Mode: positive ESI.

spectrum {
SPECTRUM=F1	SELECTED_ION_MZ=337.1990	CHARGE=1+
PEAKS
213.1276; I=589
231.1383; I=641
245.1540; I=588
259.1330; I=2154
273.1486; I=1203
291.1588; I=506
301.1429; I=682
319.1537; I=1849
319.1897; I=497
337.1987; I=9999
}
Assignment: No formula scored well. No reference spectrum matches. It comes off at 6.9 min.

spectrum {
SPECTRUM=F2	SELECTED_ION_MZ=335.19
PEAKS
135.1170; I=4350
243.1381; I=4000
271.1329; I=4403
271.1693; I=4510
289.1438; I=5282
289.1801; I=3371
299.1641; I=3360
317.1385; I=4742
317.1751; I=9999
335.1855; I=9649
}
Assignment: Reads as calcium adduct ion (CaC18H31O3+). Confidence 0.65. It comes off at 6.4 min.

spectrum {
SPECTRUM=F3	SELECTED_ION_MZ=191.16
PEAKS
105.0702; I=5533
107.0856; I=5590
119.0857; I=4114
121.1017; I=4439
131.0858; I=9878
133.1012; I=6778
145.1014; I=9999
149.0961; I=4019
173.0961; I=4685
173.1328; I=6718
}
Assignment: No formula scored well. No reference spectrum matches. It comes off at 6.8 min.

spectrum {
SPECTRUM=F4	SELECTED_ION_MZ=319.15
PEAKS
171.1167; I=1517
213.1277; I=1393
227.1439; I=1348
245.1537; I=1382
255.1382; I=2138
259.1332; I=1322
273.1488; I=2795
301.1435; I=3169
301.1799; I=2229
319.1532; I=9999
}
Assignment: No formula scored well. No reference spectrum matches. It comes off at 6.8 min.

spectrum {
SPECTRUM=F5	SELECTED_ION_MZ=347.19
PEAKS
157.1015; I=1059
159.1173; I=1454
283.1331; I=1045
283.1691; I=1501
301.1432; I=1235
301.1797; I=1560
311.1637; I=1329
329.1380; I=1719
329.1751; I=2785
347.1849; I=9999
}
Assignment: By mass alone: 159.1173 C12H15+, 157.1015 C12H13+. No formula scored well. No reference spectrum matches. It comes off at 6.5 min.

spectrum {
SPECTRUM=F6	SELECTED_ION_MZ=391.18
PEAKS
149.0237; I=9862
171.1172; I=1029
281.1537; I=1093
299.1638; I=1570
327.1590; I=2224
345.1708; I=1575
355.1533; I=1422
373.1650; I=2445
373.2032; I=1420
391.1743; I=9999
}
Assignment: Reads as calcium adduct ion (CaC17H34NO4Cl+). Confidence 0.56. It comes off at 6.6 min.

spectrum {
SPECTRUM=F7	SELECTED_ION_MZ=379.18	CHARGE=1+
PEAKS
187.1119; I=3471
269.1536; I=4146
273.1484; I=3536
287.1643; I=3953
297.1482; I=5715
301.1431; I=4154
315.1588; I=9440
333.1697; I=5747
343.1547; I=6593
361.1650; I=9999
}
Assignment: Reads as calcium adduct ion (CaC16H34NO4Cl+). Confidence 0.54. It comes off at 6.5 min.

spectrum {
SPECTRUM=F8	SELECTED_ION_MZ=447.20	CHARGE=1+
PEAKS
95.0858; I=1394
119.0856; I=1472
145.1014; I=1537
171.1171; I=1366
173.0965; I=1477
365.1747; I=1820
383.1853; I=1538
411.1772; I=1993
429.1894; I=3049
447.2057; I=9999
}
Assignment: By mass alone: 171.1171 C13H15+, 119.0856 C9H11+, 95.0858 C7H11+. No formula scored well. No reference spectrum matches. It comes off at 6.6 min.

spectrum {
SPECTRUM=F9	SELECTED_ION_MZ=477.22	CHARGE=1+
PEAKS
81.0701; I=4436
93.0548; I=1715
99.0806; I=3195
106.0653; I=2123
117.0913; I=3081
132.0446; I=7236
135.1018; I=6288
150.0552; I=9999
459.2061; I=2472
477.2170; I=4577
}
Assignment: By mass alone: 135.1018 C6H15O3+, 117.0913 C6H13O2+, 106.0653 C7H8N+, 99.0806 C6H11O+, 93.0548 C3H9O3+, 81.0701 C6H9+. No formula scored well. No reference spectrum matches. It comes off at 6.5 min.

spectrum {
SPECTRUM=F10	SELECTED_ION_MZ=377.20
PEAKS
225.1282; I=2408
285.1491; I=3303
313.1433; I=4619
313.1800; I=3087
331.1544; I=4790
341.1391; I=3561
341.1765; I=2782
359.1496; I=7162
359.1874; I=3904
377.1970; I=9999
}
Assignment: Reads as calcium adduct ion (CaC17H36NO3Cl+). Confidence 0.52. It comes off at 6.4 min.

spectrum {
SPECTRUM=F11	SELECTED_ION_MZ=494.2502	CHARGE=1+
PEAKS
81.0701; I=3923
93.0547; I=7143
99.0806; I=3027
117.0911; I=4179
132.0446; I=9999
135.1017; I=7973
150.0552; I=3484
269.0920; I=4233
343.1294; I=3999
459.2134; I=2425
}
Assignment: By mass alone: 135.1017 C6H15O3+, 117.0911 C6H13O2+, 99.0806 C6H11O+, 93.0547 C3H9O3+, 81.0701 C6H9+. No formula scored well. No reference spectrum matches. It comes off at 6.6 min.

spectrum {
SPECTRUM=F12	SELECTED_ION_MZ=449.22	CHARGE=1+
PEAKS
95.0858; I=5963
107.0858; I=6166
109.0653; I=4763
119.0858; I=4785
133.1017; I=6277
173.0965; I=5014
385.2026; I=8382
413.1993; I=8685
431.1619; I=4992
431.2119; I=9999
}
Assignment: By mass alone: 119.0858 C9H11+, 109.0653 C7H9O+, 107.0858 C8H11+, 95.0858 C7H11+. No formula scored well. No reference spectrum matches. It comes off at 6.9 min.

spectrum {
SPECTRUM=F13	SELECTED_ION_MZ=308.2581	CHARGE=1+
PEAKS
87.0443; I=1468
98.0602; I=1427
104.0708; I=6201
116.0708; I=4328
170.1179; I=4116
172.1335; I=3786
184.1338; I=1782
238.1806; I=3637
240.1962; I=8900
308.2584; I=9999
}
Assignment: By mass alone: 172.1335 C9H18NO2+, 170.1179 C9H16NO2+, 116.0708 C5H10NO2+, 104.0708 C4H10NO2+, 98.0602 C5H8NO+, 87.0443 C4H7O2+. No formula scored well. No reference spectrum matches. It comes off at 7.0 min.

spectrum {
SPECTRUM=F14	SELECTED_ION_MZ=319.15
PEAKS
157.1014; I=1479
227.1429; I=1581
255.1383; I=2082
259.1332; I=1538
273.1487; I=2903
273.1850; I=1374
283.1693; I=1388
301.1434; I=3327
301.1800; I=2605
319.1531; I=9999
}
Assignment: By mass alone: 157.1014 C12H13+. No formula scored well. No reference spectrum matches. It comes off at 6.4 min.

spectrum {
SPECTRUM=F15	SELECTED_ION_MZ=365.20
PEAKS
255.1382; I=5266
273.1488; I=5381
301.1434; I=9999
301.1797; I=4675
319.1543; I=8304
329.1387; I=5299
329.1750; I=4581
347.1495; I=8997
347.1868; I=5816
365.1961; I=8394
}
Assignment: Reads as calcium adduct ion (CaC16H36NO3Cl+). Confidence 0.65. It comes off at 6.2 min.

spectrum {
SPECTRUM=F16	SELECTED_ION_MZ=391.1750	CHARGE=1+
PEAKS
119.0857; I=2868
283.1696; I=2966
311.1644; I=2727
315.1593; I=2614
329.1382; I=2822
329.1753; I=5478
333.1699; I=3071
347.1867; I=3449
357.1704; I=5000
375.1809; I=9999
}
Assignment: By mass alone: 119.0857 C9H11+. No formula scored well. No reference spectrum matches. It comes off at 6.6 min.

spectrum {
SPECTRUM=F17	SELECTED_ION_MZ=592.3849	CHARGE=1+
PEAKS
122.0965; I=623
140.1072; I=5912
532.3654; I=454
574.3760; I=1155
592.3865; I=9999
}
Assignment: By mass alone: 140.1072 C8H14NO+, 122.0965 C8H12N+. No formula scored well. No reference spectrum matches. It comes off at 7.0 min.

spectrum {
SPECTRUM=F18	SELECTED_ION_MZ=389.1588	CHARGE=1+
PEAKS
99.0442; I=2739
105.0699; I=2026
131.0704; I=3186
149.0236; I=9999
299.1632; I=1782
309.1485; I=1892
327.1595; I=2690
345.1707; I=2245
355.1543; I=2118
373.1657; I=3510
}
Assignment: By mass alone: 131.0704 C6H11O3+, 105.0699 C8H9+, 99.0442 C5H7O2+. No formula scored well. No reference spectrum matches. It comes off at 6.1 min.

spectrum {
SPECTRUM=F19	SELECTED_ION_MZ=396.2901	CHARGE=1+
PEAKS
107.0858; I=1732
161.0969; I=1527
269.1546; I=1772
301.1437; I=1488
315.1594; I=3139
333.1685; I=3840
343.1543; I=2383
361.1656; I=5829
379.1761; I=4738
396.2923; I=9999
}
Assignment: By mass alone: 107.0858 C8H11+. No formula scored well. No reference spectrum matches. It comes off at 7.0 min.

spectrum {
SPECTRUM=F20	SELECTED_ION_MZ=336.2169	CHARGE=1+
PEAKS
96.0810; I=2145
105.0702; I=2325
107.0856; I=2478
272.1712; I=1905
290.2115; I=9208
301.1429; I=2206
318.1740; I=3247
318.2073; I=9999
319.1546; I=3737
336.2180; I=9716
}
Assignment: By mass alone: 107.0856 C8H11+, 105.0702 C8H9+, 96.0810 C6H10N+. No formula scored well. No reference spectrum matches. It comes off at 6.8 min.

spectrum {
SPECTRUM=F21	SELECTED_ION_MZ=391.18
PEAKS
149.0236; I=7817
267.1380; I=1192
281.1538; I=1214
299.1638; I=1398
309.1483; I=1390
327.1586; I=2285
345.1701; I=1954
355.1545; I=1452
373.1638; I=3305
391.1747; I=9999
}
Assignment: Reads as calcium adduct ion (CaC17H34NO4Cl+). Confidence 0.56. It comes off at 6.2 min.

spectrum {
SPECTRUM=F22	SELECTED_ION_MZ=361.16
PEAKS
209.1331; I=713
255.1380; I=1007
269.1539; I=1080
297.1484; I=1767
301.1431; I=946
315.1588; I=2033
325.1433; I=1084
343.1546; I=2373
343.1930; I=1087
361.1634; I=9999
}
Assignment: No formula scored well. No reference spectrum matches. It comes off at 6.3 min.

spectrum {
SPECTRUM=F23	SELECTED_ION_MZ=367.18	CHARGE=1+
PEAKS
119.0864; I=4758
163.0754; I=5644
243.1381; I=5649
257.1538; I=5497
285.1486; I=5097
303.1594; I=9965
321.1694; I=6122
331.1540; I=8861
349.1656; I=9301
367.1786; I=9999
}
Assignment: Reads as calcium adduct ion (CaC18H31O5+). Confidence 0.54. It comes off at 6.8 min.

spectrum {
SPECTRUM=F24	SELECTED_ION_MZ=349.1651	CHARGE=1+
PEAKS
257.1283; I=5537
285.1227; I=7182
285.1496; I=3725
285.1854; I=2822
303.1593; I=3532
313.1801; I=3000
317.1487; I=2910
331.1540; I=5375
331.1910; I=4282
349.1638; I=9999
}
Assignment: No formula scored well. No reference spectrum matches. It comes off at 7.0 min.

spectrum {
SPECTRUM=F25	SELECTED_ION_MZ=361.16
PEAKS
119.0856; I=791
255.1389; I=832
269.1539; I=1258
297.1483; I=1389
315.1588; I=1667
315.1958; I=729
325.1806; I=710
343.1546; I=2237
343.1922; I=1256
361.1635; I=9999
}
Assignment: Reads as calcium adduct ion (CaC15H31NO4S+). Confidence 0.56. It comes off at 6.9 min.

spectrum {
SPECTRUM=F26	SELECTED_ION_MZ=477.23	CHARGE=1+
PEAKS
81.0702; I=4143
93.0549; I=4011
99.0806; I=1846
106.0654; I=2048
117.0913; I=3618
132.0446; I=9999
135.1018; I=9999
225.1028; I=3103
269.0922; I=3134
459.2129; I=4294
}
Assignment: By mass alone: 135.1018 C6H15O3+, 117.0913 C6H13O2+, 106.0654 C7H8N+, 99.0806 C6H11O+, 93.0549 C3H9O3+, 81.0702 C6H9+. No formula scored well. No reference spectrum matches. It comes off at 6.4 min.

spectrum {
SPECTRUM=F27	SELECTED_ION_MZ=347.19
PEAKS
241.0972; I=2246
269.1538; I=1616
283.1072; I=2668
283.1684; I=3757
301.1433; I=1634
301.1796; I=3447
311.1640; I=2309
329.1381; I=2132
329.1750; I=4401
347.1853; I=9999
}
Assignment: No formula scored well. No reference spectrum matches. It comes off at 6.9 min.

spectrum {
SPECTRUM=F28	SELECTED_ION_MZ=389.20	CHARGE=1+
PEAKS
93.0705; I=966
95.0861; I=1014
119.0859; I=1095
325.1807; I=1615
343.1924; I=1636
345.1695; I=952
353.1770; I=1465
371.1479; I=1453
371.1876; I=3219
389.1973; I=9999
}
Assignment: By mass alone: 119.0859 C9H11+, 95.0861 C7H11+, 93.0705 C7H9+. No formula scored well. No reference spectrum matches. It comes off at 7.0 min.

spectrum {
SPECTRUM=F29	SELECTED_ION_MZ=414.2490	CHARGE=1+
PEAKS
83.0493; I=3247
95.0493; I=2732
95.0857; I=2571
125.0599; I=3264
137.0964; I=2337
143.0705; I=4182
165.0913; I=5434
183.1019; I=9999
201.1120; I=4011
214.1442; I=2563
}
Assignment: By mass alone: 143.0705 C7H11O3+, 137.0964 C9H13O+, 125.0599 C7H9O2+, 95.0857 C7H11+, 95.0493 C6H7O+, 83.0493 C5H7O+. No formula scored well. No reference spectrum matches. It comes off at 6.9 min.

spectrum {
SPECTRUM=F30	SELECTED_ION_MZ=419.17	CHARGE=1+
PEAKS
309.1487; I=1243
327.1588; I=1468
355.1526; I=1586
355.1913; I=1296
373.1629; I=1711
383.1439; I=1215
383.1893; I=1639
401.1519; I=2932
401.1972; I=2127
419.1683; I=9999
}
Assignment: No formula scored well. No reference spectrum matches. It comes off at 6.1 min.

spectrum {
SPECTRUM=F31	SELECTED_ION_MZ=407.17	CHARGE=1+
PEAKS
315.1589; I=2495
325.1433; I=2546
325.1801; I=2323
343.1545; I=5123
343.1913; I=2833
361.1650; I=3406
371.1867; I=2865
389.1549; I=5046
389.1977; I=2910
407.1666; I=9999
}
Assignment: No formula scored well. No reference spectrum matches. It comes off at 6.2 min.

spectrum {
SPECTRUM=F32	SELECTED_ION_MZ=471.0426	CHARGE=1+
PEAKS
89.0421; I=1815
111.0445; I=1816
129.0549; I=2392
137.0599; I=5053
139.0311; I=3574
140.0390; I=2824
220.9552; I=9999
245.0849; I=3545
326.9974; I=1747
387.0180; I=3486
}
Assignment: By mass alone: 129.0549 C6H9O3+, 111.0445 C6H7O2+. No formula scored well. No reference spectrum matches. It comes off at 7.0 min.

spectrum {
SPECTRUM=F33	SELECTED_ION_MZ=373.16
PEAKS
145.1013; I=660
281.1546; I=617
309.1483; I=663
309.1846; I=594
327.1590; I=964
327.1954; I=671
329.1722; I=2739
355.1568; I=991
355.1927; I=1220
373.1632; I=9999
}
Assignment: No formula scored well. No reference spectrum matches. It comes off at 6.9 min.

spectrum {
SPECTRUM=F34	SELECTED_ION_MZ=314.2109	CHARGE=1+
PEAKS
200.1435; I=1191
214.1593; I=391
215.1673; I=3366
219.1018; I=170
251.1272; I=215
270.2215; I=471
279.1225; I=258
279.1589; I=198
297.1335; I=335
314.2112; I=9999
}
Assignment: No formula scored well. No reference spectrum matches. It comes off at 6.1 min.

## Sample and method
Source given for the study: environmental samples
Mass spectrometer: Q Exactive
This injection: extract: PPL solid-phase extraction, methanol elution; method: C18 reverse phase, positive ESI, Q Exactive; material: seawater dissolved organic matter; latitude and longitude as deposited: 34.85 N, 121.46 W
Title: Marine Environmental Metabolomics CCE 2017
